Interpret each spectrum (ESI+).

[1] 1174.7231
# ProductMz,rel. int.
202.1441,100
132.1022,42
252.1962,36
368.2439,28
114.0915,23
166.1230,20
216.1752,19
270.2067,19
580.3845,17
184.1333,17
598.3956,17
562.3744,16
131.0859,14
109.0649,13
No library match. No confident formula. Fragments with one fitting formula: 166.1230 C10H16NO+, 132.1022 C6H14NO2+, 131.0859 C10H11+, 114.0915 C6H12NO+, 109.0649 C7H9O+. Elutes at 5.0 min.

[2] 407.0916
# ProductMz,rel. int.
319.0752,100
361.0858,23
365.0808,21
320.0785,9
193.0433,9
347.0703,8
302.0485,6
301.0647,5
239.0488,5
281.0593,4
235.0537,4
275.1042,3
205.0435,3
Ion formula probably C18H19N2O7S+. Elutes at 2.7 min.
Annotated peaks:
- m/z 365.0808 C16H17N2O6S+ (C2H2O lost)
- m/z 361.0858 C17H17N2O5S+ (CH2O2 lost)
- m/z 347.0703 C16H15N2O5S+ (C2H4O2 lost)
- m/z 319.0752 C15H15N2O4S+ (C3H4O3 lost)
- m/z 302.0485 C15H12NO4S+
- m/z 301.0647 C15H13N2O3S+
- m/z 239.0488 C10H11N2O3S+
- m/z 193.0433 C9H9N2OS+

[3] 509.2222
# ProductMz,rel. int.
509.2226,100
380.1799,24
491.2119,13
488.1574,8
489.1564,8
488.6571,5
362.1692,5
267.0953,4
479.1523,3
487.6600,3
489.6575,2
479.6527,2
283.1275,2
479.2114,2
Likely formula C21H34N4O9 ([M+Na]+, ion C21H34N4NaO9+). A better scan would help confirm this. Elutes at 2.3 min.
Annotated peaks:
- m/z 509.2226 C21H34N4NaO9+ precursor
- m/z 491.2119 C21H32N4NaO8+ (H2O lost)
- m/z 479.2114 C20H32N4NaO8+ (CH2O lost)
- m/z 380.1799 C16H27N3NaO6+
- m/z 267.0953 C10H16N2NaO5+

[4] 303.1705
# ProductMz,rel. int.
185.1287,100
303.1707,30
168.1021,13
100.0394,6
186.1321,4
Likely formula C17H22N2O3 ([M+H]+, ion C17H23N2O3+). Elutes at 3.8 min.
Structure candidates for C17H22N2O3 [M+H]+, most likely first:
- O=C(Cc1ccccc1)NCCCCCN1C(=O)CCC1=O (in silico): 0.23
- other: 0.77
Annotated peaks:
- m/z 303.1707 C17H23N2O3+ precursor
- m/z 185.1287 C9H17N2O2+
- m/z 168.1021 C9H14NO2+
- m/z 100.0394 C4H6NO2+

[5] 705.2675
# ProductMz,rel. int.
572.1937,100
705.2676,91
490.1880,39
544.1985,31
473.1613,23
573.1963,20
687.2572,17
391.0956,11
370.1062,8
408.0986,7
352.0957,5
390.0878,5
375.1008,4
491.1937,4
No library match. Candidate ion formulas, none certain: C37H41N2O12+, score 0.22. Neutral losses: H2O to 687.2572. Elutes at 3.5 min.

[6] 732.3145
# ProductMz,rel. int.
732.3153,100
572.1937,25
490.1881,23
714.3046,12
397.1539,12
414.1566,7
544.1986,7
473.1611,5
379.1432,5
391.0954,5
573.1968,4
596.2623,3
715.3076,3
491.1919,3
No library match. Candidate ion formulas, none certain: C44H46NO9+, score 0.47. Neutral losses: H2O to 714.3046. Elutes at 3.5 min.

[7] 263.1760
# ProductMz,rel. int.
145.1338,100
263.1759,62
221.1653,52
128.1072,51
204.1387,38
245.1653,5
Likely N1-acetyl-N7-phenylacetyl cadaverine, CC(=O)NCCCCCNC(=O)Cc1ccccc1 (C15H22N2O2, [M+H]+). Likely class: Benzene and substituted derivatives. Elutes at 3.1 min.
Structure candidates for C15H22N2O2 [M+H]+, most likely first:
- N1-acetyl-N7-phenylacetyl cadaverine, CC(=O)NCCCCCNC(=O)Cc1ccccc1: 0.80
- other: 0.20
Annotated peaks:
- m/z 263.1759 C15H23N2O2+ precursor
- m/z 245.1653 C15H21N2O+ (H2O lost)
- m/z 221.1653 C13H21N2O+ (C2H2O lost)
- m/z 204.1387 C13H18NO+ (piece *CCCCCNC(=O)Cc1ccccc1)
- m/z 145.1338 C7H17N2O+ (piece *NCCCCCNC(C)=O)
- m/z 128.1072 C7H14NO+ (piece *CCCCCNC(C)=O)

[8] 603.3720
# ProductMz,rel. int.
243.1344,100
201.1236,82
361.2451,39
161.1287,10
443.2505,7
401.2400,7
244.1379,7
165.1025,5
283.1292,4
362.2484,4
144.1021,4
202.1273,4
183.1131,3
Likely CC(=O)NCCCCCN(O)C(=O)CCC(=O)NCCCCCN(O)C(=O)CCC(=O)NCCCCCN(O)C(C)=O or a close isomer (C27H50N6O9, [M+H]+). Elutes at 2.9 min.
Structure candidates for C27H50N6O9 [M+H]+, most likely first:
- CC(=O)NCCCCCN(O)C(=O)CCC(=O)NCCCCCN(O)C(=O)CCC(=O)NCCCCCN(O)C(C)=O: 0.19
- other: 0.81
Annotated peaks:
- m/z 443.2505 C20H35N4O7+
- m/z 401.2400 C18H33N4O6+
- m/z 361.2451 C16H33N4O5+
- m/z 201.1236 C9H17N2O3+
- m/z 165.1025 C9H13N2O+
- m/z 161.1287 C7H17N2O2+

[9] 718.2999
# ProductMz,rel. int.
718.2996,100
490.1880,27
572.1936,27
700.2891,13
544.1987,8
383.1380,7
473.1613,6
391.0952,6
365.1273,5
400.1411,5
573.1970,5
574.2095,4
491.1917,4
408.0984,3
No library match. Candidate ion formulas, none certain: C41H45NNaO9+, score 0.14. Neutral losses: H2O to 700.2891. Elutes at 3.4 min.

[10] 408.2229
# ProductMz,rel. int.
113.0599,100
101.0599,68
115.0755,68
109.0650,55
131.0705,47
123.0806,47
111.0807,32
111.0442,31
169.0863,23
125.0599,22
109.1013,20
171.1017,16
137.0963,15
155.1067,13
Likely formula C18H30O9 ([M+NH4]+, ion C18H34NO9+). Elutes at 4.7 min.
Annotated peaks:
- m/z 171.1017 C9H15O3+
- m/z 169.0863 C9H13O3+
- m/z 155.1067 C9H15O2+
- m/z 137.0963 C9H13O+
- m/z 131.0705 C6H11O3+
- m/z 125.0599 C7H9O2+
- m/z 123.0806 C8H11O+
- m/z 115.0755 C6H11O2+
- m/z 113.0599 C6H9O2+
- m/z 111.0807 C7H11O+
- m/z 111.0442 C6H7O2+
- m/z 109.1013 C8H13+
- m/z 109.0650 C7H9O+
- m/z 101.0599 C5H9O2+

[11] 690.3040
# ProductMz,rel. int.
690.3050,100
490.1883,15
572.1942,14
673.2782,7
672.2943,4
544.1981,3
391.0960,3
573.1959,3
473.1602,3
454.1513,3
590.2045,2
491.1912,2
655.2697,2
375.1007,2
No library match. Candidate ion formulas, none certain: C40H45NNaO8+, score 0.26. Neutral losses: NH3 to 673.2782, H2O to 672.2943, H2O + NH3 to 655.2697. Elutes at 2.9 min.

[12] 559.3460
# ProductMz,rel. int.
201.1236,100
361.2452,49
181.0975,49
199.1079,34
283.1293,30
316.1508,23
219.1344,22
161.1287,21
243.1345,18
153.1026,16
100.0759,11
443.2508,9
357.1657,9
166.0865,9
Tentatively CC(=O)N(O)CCCCCNC(=O)CCC(=O)N(O)CC=CCCNC(=O)CCC(=O)N(O)CCCCCN or a related isomer (C25H46N6O8, [M+H]+). Elutes at 2.8 min.
Annotated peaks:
- m/z 443.2508 C20H35N4O7+
- m/z 361.2452 C16H33N4O5+
- m/z 357.1657 C16H25N2O7+
- m/z 316.1508 C13H22N3O6+
- m/z 201.1236 C9H17N2O3+
- m/z 199.1079 C9H15N2O3+
- m/z 181.0975 C9H13N2O2+
- m/z 166.0865 C9H12NO2+
- m/z 161.1287 C7H17N2O2+
- m/z 153.1026 C8H13N2O+
- m/z 100.0759 C5H10NO+

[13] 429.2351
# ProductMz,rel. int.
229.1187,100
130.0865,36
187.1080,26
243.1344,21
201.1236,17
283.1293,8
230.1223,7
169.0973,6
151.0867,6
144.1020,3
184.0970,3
Likely formula C19H32N4O7 ([M+H]+, ion C19H33N4O7+). Elutes at 2.6 min.
Annotated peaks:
- m/z 283.1293 C13H19N2O5+
- m/z 243.1344 C11H19N2O4+
- m/z 229.1187 C10H17N2O4+
- m/z 201.1236 C9H17N2O3+
- m/z 187.1080 C8H15N2O3+
- m/z 169.0973 C8H13N2O2+
- m/z 151.0867 C8H11N2O+
- m/z 130.0865 C6H12NO2+

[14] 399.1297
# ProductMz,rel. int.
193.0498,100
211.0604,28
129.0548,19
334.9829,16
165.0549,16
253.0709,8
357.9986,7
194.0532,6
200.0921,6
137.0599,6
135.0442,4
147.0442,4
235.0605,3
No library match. Candidate ion formulas, none certain: C19H19N4O6+, score 0.35. Fragments with one fitting formula: 129.0548 C6H9O3+. Elutes at 2.6 min.

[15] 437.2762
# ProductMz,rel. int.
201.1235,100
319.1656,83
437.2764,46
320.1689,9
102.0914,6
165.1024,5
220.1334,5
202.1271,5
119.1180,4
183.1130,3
Likely legonoxamine D, NCCCCCN(O)C(=O)CCC(=O)NCCCCCN(O)C(=O)Cc1ccccc1 (C22H36N4O5, [M+H]+). Elutes at 2.9 min.
Structure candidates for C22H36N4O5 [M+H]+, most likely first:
- legonoxamine D, NCCCCCN(O)C(=O)CCC(=O)NCCCCCN(O)C(=O)Cc1ccccc1: 0.86
- other: 0.14
Annotated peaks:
- m/z 437.2764 C22H37N4O5+ precursor
- m/z 319.1656 C17H23N2O4+ (piece *C(=O)CCC(=O)NCCCCCN(O)C(=O)Cc1ccccc1)
- m/z 220.1334 C13H18NO2+ (piece *CCCCCN(O)C(=O)Cc1ccccc1)
- m/z 201.1235 C9H17N2O3+ (piece *C(=O)CCC(=O)N(O)CCCCCN)
- m/z 165.1024 C9H13N2O+
- m/z 102.0914 C5H12NO+

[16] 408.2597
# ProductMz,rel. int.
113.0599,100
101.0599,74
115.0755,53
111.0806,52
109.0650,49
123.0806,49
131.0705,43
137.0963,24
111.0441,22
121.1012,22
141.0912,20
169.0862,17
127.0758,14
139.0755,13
Likely formula C19H34O8 ([M+NH4]+, ion C19H38NO8+). Elutes at 4.9 min.
Annotated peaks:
- m/z 169.0862 C9H13O3+
- m/z 141.0912 C8H13O2+
- m/z 139.0755 C8H11O2+
- m/z 137.0963 C9H13O+
- m/z 131.0705 C6H11O3+
- m/z 127.0758 C7H11O2+
- m/z 123.0806 C8H11O+
- m/z 121.1012 C9H13+
- m/z 115.0755 C6H11O2+
- m/z 113.0599 C6H9O2+
- m/z 111.0806 C7H11O+
- m/z 111.0441 C6H7O2+
- m/z 109.0650 C7H9O+
- m/z 101.0599 C5H9O2+

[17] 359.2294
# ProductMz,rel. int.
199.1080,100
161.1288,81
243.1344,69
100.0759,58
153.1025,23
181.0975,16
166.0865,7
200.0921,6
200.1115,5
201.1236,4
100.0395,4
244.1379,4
Likely formula C16H30N4O5 ([M+H]+, ion C16H31N4O5+). Elutes at 2.3 min.
Annotated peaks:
- m/z 243.1344 C11H19N2O4+
- m/z 201.1236 C9H17N2O3+
- m/z 200.0921 C9H14NO4+
- m/z 199.1080 C9H15N2O3+
- m/z 181.0975 C9H13N2O2+
- m/z 166.0865 C9H12NO2+
- m/z 161.1288 C7H17N2O2+
- m/z 153.1025 C8H13N2O+
- m/z 100.0759 C5H10NO+

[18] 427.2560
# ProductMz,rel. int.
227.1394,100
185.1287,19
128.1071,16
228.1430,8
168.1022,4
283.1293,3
Ion formula probably C20H35N4O6+. Elutes at 2.7 min.
Annotated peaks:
- m/z 227.1394 C11H19N2O3+
- m/z 185.1287 C9H17N2O2+
- m/z 128.1071 C7H14NO+

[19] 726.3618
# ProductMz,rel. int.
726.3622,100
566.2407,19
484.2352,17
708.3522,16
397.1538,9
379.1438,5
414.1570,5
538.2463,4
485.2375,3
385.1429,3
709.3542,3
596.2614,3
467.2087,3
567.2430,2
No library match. Candidate ion formulas, none certain: C38H52N3O11+, score 0.09. Neutral losses: H2O to 708.3522. Elutes at 4.1 min.

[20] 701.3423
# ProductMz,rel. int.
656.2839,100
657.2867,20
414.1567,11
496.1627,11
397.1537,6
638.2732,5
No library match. Candidate ion formulas, none certain: C41H47F2N2O6+, score 0.84. Top candidate: [M+H]+ of C41H46F2N2O6. Under C41H47F2N2O6+: main product ions: 656.2839 C39H40F2NO6+, 638.2732 C39H38F2NO5+. Neutral losses: C2H7N to 656.2839. Elutes at 2.2 min.

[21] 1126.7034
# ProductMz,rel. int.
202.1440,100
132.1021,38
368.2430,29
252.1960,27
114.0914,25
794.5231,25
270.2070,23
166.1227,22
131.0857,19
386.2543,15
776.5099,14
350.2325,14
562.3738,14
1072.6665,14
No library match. No confident formula. Fragments with one fitting formula: 132.1021 C6H14NO2+, 131.0857 C10H11+, 114.0914 C6H12NO+. Elutes at 5.1 min.

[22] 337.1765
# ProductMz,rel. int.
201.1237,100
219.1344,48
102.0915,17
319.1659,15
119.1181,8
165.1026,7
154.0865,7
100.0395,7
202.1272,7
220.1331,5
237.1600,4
[M+H]+ of C17H24N2O5; best candidate, uncertain: legonoxamine B, O=C(O)CCC(=O)NCCCCCN(O)C(=O)Cc1ccccc1. Elutes at 3.4 min.
Structure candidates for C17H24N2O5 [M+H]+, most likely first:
- legonoxamine B, O=C(O)CCC(=O)NCCCCCN(O)C(=O)Cc1ccccc1: 0.70
- other: 0.30
Annotated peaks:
- m/z 319.1659 C17H23N2O4+ (H2O lost)
- m/z 220.1331 C13H18NO2+
- m/z 219.1344 C9H19N2O4+
- m/z 201.1237 C9H17N2O3+
- m/z 165.1026 C9H13N2O+
- m/z 154.0865 C8H12NO2+
- m/z 119.1181 C5H15N2O+
- m/z 102.0915 C5H12NO+
- m/z 100.0395 C4H6NO2+

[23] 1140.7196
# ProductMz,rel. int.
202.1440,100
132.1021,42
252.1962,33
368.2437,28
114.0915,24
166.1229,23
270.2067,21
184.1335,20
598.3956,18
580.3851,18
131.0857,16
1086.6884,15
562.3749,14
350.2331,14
Tentatively Linearmycin A, CC(=CC=CC=CC=CCCC=CC(C)C(O)C(C)C(O)C=CC=CC=CC=CC=CCC(O)C(C)C(=O)CC(O)CC(O)CC(O)C=CCC(O)CC(O)CC(O)CC(O)C=CCC(O)C=CCC(O)CC(O)CCCN)C(=O)O or a related isomer (C64H101NO16, [M+H]+). Elutes at 5.1 min.
Structure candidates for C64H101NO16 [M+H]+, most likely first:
- Linearmycin A, CC(=CC=CC=CC=CCCC=CC(C)C(O)C(C)C(O)C=CC=CC=CC=CC=CCC(O)C(C)C(=O)CC(O)CC(O)CC(O)C=CCC(O)CC(O)CC(O)CC(O)C=CCC(O)C=CCC(O)CC(O)CCCN)C(=O)O: 0.11
- other: 0.89
Annotated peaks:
- m/z 1086.6884 C64H96NO13+ (3 H2O lost)
- m/z 368.2437 C20H34NO5+
- m/z 350.2331 C20H32NO4+
- m/z 270.2067 C15H28NO3+
- m/z 252.1962 C15H26NO2+
- m/z 202.1440 C10H20NO3+
- m/z 184.1335 C10H18NO2+
- m/z 166.1229 C10H16NO+
- m/z 132.1021 C6H14NO2+
- m/z 131.0857 C10H11+
- m/z 114.0915 C6H12NO+

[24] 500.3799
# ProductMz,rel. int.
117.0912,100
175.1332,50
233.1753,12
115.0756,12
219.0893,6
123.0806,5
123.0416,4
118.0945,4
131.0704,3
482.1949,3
Likely PPG (8), CC(O)COC(C)COC(C)COC(C)COC(C)COC(C)COC(C)COC(C)CO (C24H50O9, [M+NH4]+). Elutes at 5.1 min.
Structure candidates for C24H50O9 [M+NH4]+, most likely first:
- PPG (8), CC(O)COC(C)COC(C)COC(C)COC(C)COC(C)COC(C)COC(C)CO: 0.74
- OCCCOCCCOCCCOCCCOCCCOCCCOCCCOCCCO: 0.05
- CC(O)COC(C)COC(C)COC(C)COCC(C)OCC(C)OCC(C)OCC(C)O: 0.04
- other: 0.17
Annotated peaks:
- m/z 233.1753 C12H25O4+
- m/z 175.1332 C9H19O3+
- m/z 123.0806 C8H11O+
- m/z 117.0912 C6H13O2+
- m/z 115.0756 C6H11O2+

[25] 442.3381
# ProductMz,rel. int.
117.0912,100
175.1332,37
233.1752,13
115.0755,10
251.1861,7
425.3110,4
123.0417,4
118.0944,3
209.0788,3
Likely PPG (7), CC(O)COC(C)COC(C)COC(C)COC(C)COC(C)COC(C)CO (C21H44O8, [M+NH4]+). Elutes at 4.6 min.
Structure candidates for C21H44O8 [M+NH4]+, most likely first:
- PPG (7), CC(O)COC(C)COC(C)COC(C)COC(C)COC(C)COC(C)CO: 0.74
- CC(O)COCC(C)OCC(C)OCC(C)OCC(C)OCC(C)OCC(C)O: 0.04
- other: 0.22
Annotated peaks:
- m/z 425.3110 C21H45O8+ (NH3 lost)
- m/z 251.1861 C12H27O5+
- m/z 233.1752 C12H25O4+
- m/z 175.1332 C9H19O3+
- m/z 117.0912 C6H13O2+
- m/z 115.0755 C6H11O2+

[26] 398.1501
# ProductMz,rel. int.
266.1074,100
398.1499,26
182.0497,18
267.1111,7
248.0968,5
Likely 2-Methylthioribosyl-trans-zeatin, CSc1nc(NCC=C(C)CO)c2ncn(C3OC(CO)C(O)C3O)c2n1 (C16H23N5O5S, [M+H]+). Elutes at 3.2 min.
Structure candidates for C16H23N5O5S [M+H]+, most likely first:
- 2-Methylthioribosyl-trans-zeatin, CSc1nc(NCC=C(C)CO)c2ncn(C3OC(CO)C(O)C3O)c2n1: 0.71
- other: 0.29
Annotated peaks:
- m/z 398.1499 C16H24N5O5S+ precursor
- m/z 266.1074 C11H16N5OS+ (piece *n1cnc2c(NCC=C(C)CO)nc(SC)nc21)
- m/z 248.0968 C11H14N5S+
- m/z 182.0497 C6H8N5S+

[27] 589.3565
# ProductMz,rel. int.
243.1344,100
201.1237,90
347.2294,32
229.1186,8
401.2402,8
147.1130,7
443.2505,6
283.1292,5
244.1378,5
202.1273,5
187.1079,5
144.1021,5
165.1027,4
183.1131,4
Tentatively CC(=O)N(O)CCCCCNC(=O)CCC(=O)N(O)CCCCCNC(=O)CCC(=O)N(O)CCCCCNC=O or a related isomer (C26H48N6O9, [M+H]+). Elutes at 2.7 min.
Structure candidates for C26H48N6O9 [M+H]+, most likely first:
- CC(=O)N(O)CCCCCNC(=O)CCC(=O)N(O)CCCCCNC(=O)CCC(=O)N(O)CCCCCNC=O: 0.15
- CC(=O)NCCCCN(O)C(=O)CCC(=O)NCCCCCN(O)C(=O)CCC(=O)NCCCCCN(O)C(C)=O (in silico): 0.04
- CC(=O)N(O)CCCCCNC(=O)CCC(=O)N(O)CCCCCNC(=O)CCC(=O)NCCCCC(N)C(=O)O (in silico): 0.03
- other: 0.78
Annotated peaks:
- m/z 443.2505 C20H35N4O7+
- m/z 401.2402 C18H33N4O6+
- m/z 347.2294 C15H31N4O5+
- m/z 201.1237 C9H17N2O3+
- m/z 187.1079 C8H15N2O3+
- m/z 183.1131 C9H15N2O2+
- m/z 165.1027 C9H13N2O+
- m/z 147.1130 C6H15N2O2+
- m/z 144.1021 C7H14NO2+

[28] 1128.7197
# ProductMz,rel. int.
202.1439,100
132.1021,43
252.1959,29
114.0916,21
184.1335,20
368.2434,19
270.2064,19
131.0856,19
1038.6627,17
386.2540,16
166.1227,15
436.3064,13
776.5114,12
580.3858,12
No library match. No confident formula. Fragments with one fitting formula: 166.1227 C10H16NO+, 132.1021 C6H14NO2+, 131.0856 C10H11+, 114.0916 C6H12NO+. Elutes at 5.0 min.

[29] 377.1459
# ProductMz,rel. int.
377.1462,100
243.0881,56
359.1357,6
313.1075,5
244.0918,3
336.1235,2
Likely Riboflavin, Cc1cc2nc3c(=O)[nH]c(=O)nc-3n(CC(O)C(O)C(O)CO)c2cc1C (C17H20N4O6, [M+H]+). Elutes at 2.3 min.
Structure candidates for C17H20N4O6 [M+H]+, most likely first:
- Riboflavin, Cc1cc2nc3c(=O)[nH]c(=O)nc-3n(CC(O)C(O)C(O)CO)c2cc1C: 0.90
- other: 0.10
Annotated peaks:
- m/z 377.1462 C17H21N4O6+ precursor
- m/z 359.1357 C17H19N4O5+ (H2O lost)
- m/z 243.0881 C12H11N4O2+ (piece *n1c2nc(=O)[nH]c(=O)c-2nc2cc(C)c(C)cc21)

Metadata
Source: Streptomyces sp.
Instrument: Q Exactive
Study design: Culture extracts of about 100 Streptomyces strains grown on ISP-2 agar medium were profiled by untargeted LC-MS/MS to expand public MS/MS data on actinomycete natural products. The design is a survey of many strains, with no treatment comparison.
Sample: method: C18 reversed phase, positive mode DDA, Q Exactive; material: culture extract; extract: methanol; time: 14 days; medium: ISP-2 agar
Dataset: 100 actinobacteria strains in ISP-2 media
